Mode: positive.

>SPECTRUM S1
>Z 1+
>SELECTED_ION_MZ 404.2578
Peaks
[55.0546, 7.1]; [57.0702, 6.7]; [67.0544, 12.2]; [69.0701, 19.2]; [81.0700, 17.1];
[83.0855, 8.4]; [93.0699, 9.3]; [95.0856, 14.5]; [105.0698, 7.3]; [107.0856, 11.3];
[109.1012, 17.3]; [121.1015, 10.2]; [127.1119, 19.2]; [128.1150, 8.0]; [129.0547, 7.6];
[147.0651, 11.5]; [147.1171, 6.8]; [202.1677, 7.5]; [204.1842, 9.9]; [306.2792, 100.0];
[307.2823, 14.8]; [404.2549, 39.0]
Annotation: Tentative composition C27H34NO2+. This ion alone may not settle the call. tR 468 s.

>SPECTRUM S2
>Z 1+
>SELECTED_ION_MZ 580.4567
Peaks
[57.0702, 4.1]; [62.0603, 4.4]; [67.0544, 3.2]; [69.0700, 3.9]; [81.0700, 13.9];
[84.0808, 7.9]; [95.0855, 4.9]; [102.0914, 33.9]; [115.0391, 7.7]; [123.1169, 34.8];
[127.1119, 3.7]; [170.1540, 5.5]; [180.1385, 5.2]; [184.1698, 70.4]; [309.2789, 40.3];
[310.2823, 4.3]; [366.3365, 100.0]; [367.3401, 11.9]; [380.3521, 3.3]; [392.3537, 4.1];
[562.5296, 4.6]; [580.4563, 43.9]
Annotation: Tentative composition C34H62NO6+. (p = 0.88). tR 485 s.
Peak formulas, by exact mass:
  57.0702 C4H9+
  62.0603 C2H8NO+
  81.0700 C6H9+
  84.0808 C5H10N+
  95.0855 C7H11+
  102.0914 C5H12NO+
  115.0391 C5H7O3+
  123.1169 C9H15+
  170.1540 C10H20NO+
  180.1385 C11H18NO+
  184.1698 C11H22NO+
  309.2789 C20H37O2+
  366.3365 C23H44NO2+
  392.3537 C25H46NO2+ (C9H16O4 lost)
  580.4563 C34H62NO6+ precursor

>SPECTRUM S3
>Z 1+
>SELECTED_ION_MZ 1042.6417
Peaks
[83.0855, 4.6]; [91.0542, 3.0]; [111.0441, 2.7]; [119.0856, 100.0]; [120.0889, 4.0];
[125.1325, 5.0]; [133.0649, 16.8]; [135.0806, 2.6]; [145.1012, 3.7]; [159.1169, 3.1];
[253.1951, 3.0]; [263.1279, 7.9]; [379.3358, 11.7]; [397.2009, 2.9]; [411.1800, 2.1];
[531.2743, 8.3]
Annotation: By mass alone: 125.1325 C9H17+, 119.0856 C9H11+. tR 490 s.

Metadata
Source: Alternaria
Instrument: Q Exactive
Study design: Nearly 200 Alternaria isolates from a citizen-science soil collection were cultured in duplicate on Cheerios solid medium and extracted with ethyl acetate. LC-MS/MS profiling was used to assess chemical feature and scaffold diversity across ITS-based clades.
Extract: ethyl acetate
Time: 3 weeks
Method: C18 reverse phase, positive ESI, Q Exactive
Material: fungal culture extract
Study: Chemical and Genetic Fungal Diversity
Keywords: LCMS, ALTERNARIA
